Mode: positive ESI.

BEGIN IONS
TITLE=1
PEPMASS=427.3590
95.0859 36 C7H11+
121.1024 48 C9H13+
189.1652 83 C14H21+
205.1626 35
207.1751 43 C14H23O+
219.1806 38
369.3152 40 C26H41O+ loss of C3H6O
409.3414 37
425.3513 56
427.3576 100 C29H47O2+ (precursor)
END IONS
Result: Best ion formula, uncertain: C29H47O2+. Observed at 460 s.

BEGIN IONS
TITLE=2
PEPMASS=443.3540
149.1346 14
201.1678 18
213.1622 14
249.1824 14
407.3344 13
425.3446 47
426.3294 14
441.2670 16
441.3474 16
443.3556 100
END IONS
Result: Best ion formula, uncertain: C29H47O3+. Observed at 461 s.

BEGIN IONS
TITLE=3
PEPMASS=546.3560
86.0972 6 C5H12N+
104.1076 21 C5H14NO+
125.0032 5
146.9828 10
184.0755 75
185.0800 5
339.2921 8 C21H39O3+
485.2658 11
544.3367 37
546.3574 100 C28H53NO7P+ (precursor)
END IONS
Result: Tentatively the lipid LPC 20:3 (C28H52NO7P, [M+H]+). Observed at 461 s.

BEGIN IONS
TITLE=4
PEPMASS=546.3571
86.0953 5 C5H12N+
104.1078 17 C5H14NO+
125.0014 4 C2H6O4P+
146.9830 6 C4H4O4P+
184.0750 66
339.2950 10 C21H39O3+
485.2687 5
528.3478 6 C28H51NO6P+ loss of H2O
544.3400 44
546.3559 100 C28H53NO7P+ (precursor)
END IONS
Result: Tentatively the lipid LPC 20:3 (C28H52NO7P, [M+H]+). Observed at 463 s.

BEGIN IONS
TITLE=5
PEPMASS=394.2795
81.0693 49 C6H9+
107.0860 40 C8H11+
121.1016 41 C9H13+
122.0297 100
123.1205 59
135.1160 25 C10H15+
137.1326 24 C10H17+
149.1346 45 C11H17+
177.1689 24
273.2588 49 C20H33+ loss of C3H7NO2S
END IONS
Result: C23H40NO2S+; most likely C23H39NO2S as [M+H]+. No structure assigned. Class: Prenol lipids. A better scan would help confirm this. Observed at 463 s.
Possible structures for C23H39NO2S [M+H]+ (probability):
S-geranylgeranyl-cysteine, CC(C)=CCCC(C)=CCCC(C)=CCCC(C)=CCSCC(N)C(=O)O: 0.09
CC(C)=CCCC(C)=CCCC(C)=CCCC(C)=CCNC(CS)C(=O)O: 0.05
other: 0.86

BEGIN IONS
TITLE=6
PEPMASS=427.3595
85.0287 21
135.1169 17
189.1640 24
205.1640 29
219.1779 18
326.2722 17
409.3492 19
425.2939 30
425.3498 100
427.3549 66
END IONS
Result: Best ion formula, uncertain: C29H47O2+. Observed at 463 s.

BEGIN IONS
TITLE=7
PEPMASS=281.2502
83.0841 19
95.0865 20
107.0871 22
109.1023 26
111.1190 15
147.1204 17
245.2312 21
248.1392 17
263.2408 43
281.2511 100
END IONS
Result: Ion formula C18H33O2+; adduct and structure open. Observed at 464 s.

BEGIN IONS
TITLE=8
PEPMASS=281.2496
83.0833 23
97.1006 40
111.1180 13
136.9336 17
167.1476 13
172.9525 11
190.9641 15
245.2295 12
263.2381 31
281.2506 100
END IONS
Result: Ion formula C18H33O2+; adduct and structure open. Observed at 465 s.

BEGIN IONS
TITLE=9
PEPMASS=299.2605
81.0696 37 C6H9+
83.0849 44 C6H11+
95.0849 35 C7H11+
97.1008 62 C7H13+
111.1183 57 C8H15+ loss of C10H20O3
123.1170 29 C9H15+ loss of C9H20O3
245.2292 35 C18H29+ loss of 3 H2O
263.2404 100 C18H31O+ loss of 2 H2O
281.2495 99 C18H33O2+ loss of H2O
282.2553 29
END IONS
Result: Ion formula C18H35O3+; adduct and structure open. Observed at 466 s.

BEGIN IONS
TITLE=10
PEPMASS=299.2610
83.0849 40 C6H11+
95.0851 39 C7H11+
97.1017 89 C7H13+
109.1008 39 C8H13+ loss of C10H22O3
123.1196 31
245.2306 42
263.2386 79 C18H31O+ loss of 2 H2O
264.2403 39
281.2499 100 C18H33O2+ loss of H2O
282.2540 42
END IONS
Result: Ion formula C18H35O3+; adduct and structure open. Observed at 467 s.

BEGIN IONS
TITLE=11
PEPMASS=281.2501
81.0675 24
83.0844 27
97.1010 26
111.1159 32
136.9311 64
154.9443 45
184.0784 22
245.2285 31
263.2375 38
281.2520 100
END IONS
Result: Best ion formula, uncertain: C18H33O2+. Observed at 467 s.

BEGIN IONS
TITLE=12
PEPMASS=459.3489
177.1650 76 C13H21+
187.1506 36 C14H19+
201.1660 26 C15H21+
233.1569 37 C15H21O2+
247.1736 44
417.2397 99
423.3294 59 C29H43O2+ loss of 2 H2O
441.3381 100 C29H45O3+ loss of H2O
457.2748 24
459.3509 50 C29H47O4+ (precursor)
END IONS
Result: Best ion formula, uncertain: C29H47O4+. A better scan would help confirm this. Observed at 467 s.

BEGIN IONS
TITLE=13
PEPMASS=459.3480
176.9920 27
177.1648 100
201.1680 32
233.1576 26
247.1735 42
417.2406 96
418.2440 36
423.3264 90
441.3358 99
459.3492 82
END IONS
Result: Ion formula C29H47O4+; adduct and structure open. Observed at 468 s.

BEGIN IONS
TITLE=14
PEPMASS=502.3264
104.1067 24 C5H14NO+
313.2777 29
443.2566 32 C21H41NaO6P+ loss of C3H9N
444.2583 16
445.2722 24 C21H43NaO6P+ loss of C3H7N
459.2425 11
499.2969 22
499.8019 11
500.3359 9
502.3273 100 C24H50NNaO6P+ (precursor)
END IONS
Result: Tentatively the lipid LPC O-16:1 (C24H50NO6P, [M+Na]+). Observed at 471 s.

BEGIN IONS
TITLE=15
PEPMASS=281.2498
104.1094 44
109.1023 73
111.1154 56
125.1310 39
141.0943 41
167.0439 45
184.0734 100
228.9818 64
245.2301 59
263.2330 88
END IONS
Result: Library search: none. No formula scored well. Losses from the precursor: 2 H2O to 245.2301. By mass alone: 109.1023 C8H13+. Observed at 477 s.

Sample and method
Sample origin: Mus musculus
Acquired on: maXis
Preparation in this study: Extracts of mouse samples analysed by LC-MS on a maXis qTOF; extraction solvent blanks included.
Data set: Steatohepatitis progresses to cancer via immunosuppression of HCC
